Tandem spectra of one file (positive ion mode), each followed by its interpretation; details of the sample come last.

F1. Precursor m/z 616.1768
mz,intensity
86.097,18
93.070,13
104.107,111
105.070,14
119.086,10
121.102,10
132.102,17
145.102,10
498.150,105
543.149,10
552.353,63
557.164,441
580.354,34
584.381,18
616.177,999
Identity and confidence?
Fragments with one fitting formula: 104.107 C5H14NO+. Formula candidates: C28H30N3O13+, score 0.27. Observed at 9.4 min.

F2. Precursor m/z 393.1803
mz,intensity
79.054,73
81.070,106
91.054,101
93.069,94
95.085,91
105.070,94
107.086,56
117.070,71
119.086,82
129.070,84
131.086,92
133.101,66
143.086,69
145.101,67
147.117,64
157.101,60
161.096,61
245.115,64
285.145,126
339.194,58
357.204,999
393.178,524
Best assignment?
Neutral losses: HCl to 357.204. Fragments with one fitting formula: 157.101 C12H13+, 147.117 C11H15+, 145.101 C11H13+, 143.086 C11H11+, 133.101 C10H13+, 131.086 C10H11+, 129.070 C10H9+, 119.086 C9H11+, 117.070 C9H9+, 107.086 C8H11+, 105.070 C8H9+, 91.054 C7H7+, 81.070 C6H9+, 79.054 C6H7+. Observed at 9.7 min.

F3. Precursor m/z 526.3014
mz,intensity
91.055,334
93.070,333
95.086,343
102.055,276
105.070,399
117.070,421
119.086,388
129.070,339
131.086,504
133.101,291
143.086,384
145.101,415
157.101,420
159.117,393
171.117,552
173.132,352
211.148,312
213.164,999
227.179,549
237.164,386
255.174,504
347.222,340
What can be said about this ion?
Best ion formula, uncertain: C27H44NO9+. Observed at 9.7 min.
Peaks:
91.055 = C7H7+
93.070 = C7H9+
95.086 = C7H11+
105.070 = C8H9+
117.070 = C9H9+
119.086 = C9H11+
129.070 = C10H9+
131.086 = C10H11+
133.101 = C10H13+
143.086 = C11H11+
145.101 = C11H13+
157.101 = C12H13+
159.117 = C12H15+
171.117 = C13H15+
173.132 = C13H17+
211.148 = C16H19+
213.164 = C16H21+
227.179 = C17H23+
237.164 = C18H21+
255.174 = C18H23O+
347.222 = C21H31O4+ loss of C6H13NO5

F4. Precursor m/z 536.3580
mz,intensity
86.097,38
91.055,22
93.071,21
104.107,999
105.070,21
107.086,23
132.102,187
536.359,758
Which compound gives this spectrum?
Formula candidates: C30H50NO7+, score 0.88. Assuming C30H50NO7+: main product ions: 132.102 C6H14NO2+, 104.107 C5H14NO+. Observed at 9.9 min.

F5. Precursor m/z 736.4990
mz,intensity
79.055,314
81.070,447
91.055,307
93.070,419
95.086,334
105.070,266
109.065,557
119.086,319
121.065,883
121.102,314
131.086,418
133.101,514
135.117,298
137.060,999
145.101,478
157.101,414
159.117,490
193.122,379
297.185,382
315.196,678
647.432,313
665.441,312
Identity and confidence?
Best ion formula, uncertain: C41H70NO10+. Observed at 10.0 min.
Peaks:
79.055 = C6H7+
81.070 = C6H9+
91.055 = C7H7+
93.070 = C7H9+
95.086 = C7H11+
105.070 = C8H9+
109.065 = C7H9O+
119.086 = C9H11+
121.065 = C8H9O+
121.102 = C9H13+
131.086 = C10H11+
133.101 = C10H13+
135.117 = C10H15+
137.060 = C8H9O2+
145.101 = C11H13+
157.101 = C12H13+
159.117 = C12H15+
193.122 = C12H17O2+
297.185 = C20H25O2+
315.196 = C20H27O3+
647.432 = C41H59O6+ loss of H11NO4
665.441 = C41H61O7+ loss of H9NO3

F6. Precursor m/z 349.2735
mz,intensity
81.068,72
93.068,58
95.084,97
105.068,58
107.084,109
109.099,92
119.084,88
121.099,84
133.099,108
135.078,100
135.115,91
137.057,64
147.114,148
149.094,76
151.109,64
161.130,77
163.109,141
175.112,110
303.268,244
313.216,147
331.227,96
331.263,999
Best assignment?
Composition C22H37O3+; not identified further. A better scan would help confirm this. Observed at 10.1 min.
Ranked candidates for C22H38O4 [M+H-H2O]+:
7-[2-(3-hydroxydec-1-enyl)-5-oxocyclopentyl]heptanoic acid, CCCCCCCC(O)C=CC1CCC(=O)C1CCCCCCC(=O)O: 11%
CCCCCC(O)C=CC1CCC(=O)C1CCCCC(C)(C)CC(=O)O: 7%
not listed: 82%
Peaks:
175.112 = C12H15O+ loss of C10H22O2
303.268 = C21H35O+ loss of CH2O2
331.263 = C22H35O2+ loss of H2O

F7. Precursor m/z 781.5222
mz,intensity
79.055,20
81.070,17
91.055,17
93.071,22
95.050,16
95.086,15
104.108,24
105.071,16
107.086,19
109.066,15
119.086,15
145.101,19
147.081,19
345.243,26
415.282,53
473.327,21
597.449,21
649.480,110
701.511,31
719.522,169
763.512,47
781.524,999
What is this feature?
Neutral losses: H2O to 763.512, C5H8O4 to 649.480. Fragments with one fitting formula: 145.101 C11H13+, 119.086 C9H11+, 107.086 C8H11+, 104.108 C5H14NO+, 95.086 C7H11+, 95.050 C6H7O+, 81.070 C6H9+. Observed at 10.1 min.

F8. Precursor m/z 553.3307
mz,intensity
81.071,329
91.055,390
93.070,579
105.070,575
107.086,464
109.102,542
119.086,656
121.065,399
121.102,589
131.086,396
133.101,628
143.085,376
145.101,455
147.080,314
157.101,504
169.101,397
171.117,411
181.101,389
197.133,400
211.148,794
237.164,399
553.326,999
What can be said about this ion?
Formula candidates: C37H45O4+, score 0.70. Top candidate: [M+H]+ of C37H44O4. Assuming C37H45O4+: main product ions: 237.164 C18H21+, 211.148 C16H19+, 197.133 C15H17+, 181.101 C14H13+, 171.117 C13H15+, 169.101 C13H13+, 157.101 C12H13+, 147.080 C10H11O+, 145.101 C11H13+, 143.085 C11H11+, 133.101 C10H13+, 131.086 C10H11+, 121.102 C9H13+, 121.065 C8H9O+, 119.086 C9H11+, 109.102 C8H13+, 107.086 C8H11+, 105.070 C8H9+, 93.070 C7H9+, 91.055 C7H7+, 81.071 C6H9+. Observed at 10.4 min.

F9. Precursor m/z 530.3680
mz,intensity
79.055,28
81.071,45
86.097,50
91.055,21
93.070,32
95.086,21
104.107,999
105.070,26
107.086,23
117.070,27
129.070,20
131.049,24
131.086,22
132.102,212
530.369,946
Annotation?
Fragments with one fitting formula: 132.102 C6H14NO2+, 104.107 C5H14NO+. Formula candidates: C28H52NO8+, score 0.75. Observed at 10.4 min.

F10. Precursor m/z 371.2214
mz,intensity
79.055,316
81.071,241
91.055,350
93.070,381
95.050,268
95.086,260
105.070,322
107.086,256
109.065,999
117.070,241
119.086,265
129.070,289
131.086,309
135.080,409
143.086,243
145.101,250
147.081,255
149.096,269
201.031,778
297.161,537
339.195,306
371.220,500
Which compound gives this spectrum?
Likely formula C23H30O4 ([M+H]+, ion C23H31O4+). Observed at 10.5 min.
Peaks:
79.055 = C6H7+
81.071 = C6H9+
91.055 = C7H7+
93.070 = C7H9+
95.050 = C6H7O+
95.086 = C7H11+
105.070 = C8H9+
107.086 = C8H11+
109.065 = C7H9O+
117.070 = C9H9+
119.086 = C9H11+
129.070 = C10H9+
131.086 = C10H11+
135.080 = C9H11O+
143.086 = C11H11+
145.101 = C11H13+
147.081 = C10H11O+
149.096 = C10H13O+
339.195 = C22H27O3+ loss of CH4O
371.220 = precursor

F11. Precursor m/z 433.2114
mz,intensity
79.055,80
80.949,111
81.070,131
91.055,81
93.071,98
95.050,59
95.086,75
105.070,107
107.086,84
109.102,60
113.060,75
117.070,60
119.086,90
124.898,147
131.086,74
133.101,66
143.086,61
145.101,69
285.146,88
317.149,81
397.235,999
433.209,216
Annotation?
Likely formula C23H35ClO4 ([M+Na]+, ion C23H35ClNaO4+). Observed at 10.6 min.
Peaks:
79.055 = C6H7+
81.070 = C6H9+
91.055 = C7H7+
93.071 = C7H9+
95.050 = C6H7O+
95.086 = C7H11+
105.070 = C8H9+
107.086 = C8H11+
109.102 = C8H13+
113.060 = C6H9O2+
117.070 = C9H9+
119.086 = C9H11+
131.086 = C10H11+
133.101 = C10H13+
143.086 = C11H11+
145.101 = C11H13+
285.146 = C16H22NaO3+ loss of C7H13ClO
317.149 = C14H27ClNaO4+ loss of C9H8
397.235 = C23H34NaO4+ loss of HCl
433.209 = precursor

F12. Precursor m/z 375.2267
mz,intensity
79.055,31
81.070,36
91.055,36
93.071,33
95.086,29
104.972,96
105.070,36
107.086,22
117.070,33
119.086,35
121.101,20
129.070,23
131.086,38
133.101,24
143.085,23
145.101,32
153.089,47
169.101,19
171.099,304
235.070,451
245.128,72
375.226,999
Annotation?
Fragments with one fitting formula: 145.101 C11H13+, 143.085 C11H11+, 133.101 C10H13+, 131.086 C10H11+, 129.070 C10H9+, 119.086 C9H11+, 117.070 C9H9+, 105.070 C8H9+, 95.086 C7H11+, 93.071 C7H9+, 91.055 C7H7+, 81.070 C6H9+, 79.055 C6H7+. Formula candidates: C17H37NaO5P+, score 0.10. Observed at 10.6 min.

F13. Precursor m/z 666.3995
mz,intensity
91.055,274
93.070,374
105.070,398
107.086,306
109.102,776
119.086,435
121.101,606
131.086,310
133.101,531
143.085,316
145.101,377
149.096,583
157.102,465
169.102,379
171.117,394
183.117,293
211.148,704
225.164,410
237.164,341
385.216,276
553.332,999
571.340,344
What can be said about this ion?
Formula candidates: C39H56NO8+, score 0.56. Assuming C39H56NO8+: assigned ions: 553.332 C37H45O4+, 385.216 C27H29O2+, 237.164 C18H21+, 225.164 C17H21+, 211.148 C16H19+, 183.117 C14H15+, 171.117 C13H15+, 169.102 C13H13+, 157.102 C12H13+, 149.096 C10H13O+, 145.101 C11H13+, 143.085 C11H11+, 133.101 C10H13+, 131.086 C10H11+, 121.101 C9H13+, 119.086 C9H11+, 109.102 C8H13+, 107.086 C8H11+, 105.070 C8H9+, 93.070 C7H9+, 91.055 C7H7+. Observed at 10.6 min.

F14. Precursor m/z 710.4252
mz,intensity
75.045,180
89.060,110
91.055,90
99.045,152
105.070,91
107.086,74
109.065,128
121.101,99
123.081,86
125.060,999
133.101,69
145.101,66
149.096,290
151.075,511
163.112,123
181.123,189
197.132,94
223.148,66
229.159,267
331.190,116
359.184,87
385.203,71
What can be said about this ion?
Formula candidates: C41H60NO9+, score 0.54. Top candidate: [M+H]+ of C41H59NO9. Assuming C41H60NO9+: assigned ions: 385.203 C23H29O5+, 359.184 C21H27O5+, 331.190 C20H27O4+, 229.159 C16H21O+, 223.148 C17H19+, 197.132 C15H17+, 181.123 C11H17O2+, 163.112 C11H15O+, 151.075 C9H11O2+, 149.096 C10H13O+, 145.101 C11H13+, 133.101 C10H13+, 125.060 C7H9O2+, 123.081 C8H11O+, 121.101 C9H13+, 109.065 C7H9O+, 107.086 C8H11+, 105.070 C8H9+, 99.045 C5H7O2+, 91.055 C7H7+, 75.045 C3H7O2+. Observed at 10.6 min.

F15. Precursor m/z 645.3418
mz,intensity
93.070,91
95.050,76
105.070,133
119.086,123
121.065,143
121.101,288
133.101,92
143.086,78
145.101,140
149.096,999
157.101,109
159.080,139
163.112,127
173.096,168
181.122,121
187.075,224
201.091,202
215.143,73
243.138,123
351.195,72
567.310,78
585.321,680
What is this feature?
Neutral losses: C2H4O2 to 585.321. Formula candidates: C39H49O8+, score 0.54. Top candidate: [M+H]+ of C39H48O8. Assuming C39H49O8+: fragment formulas: 585.321 C37H45O6+, 567.310 C37H43O5+, 351.195 C23H27O3+, 243.138 C16H19O2+, 215.143 C15H19O+, 201.091 C13H13O2+, 187.075 C12H11O2+, 181.122 C11H17O2+, 173.096 C12H13O+, 163.112 C11H15O+, 159.080 C11H11O+, 157.101 C12H13+, 149.096 C10H13O+, 145.101 C11H13+, 143.086 C11H11+, 133.101 C10H13+, 121.101 C9H13+, 121.065 C8H9O+, 119.086 C9H11+, 105.070 C8H9+, 95.050 C6H7O+, 93.070 C7H9+. Observed at 10.7 min.

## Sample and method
Study organism: Lingulodinium
Acquired on: Q Exactive
Preparation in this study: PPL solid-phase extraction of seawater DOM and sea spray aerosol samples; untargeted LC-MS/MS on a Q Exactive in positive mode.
Method: positive mode
Material: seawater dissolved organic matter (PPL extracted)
Setting: coastal pier, red tide bloom
Title: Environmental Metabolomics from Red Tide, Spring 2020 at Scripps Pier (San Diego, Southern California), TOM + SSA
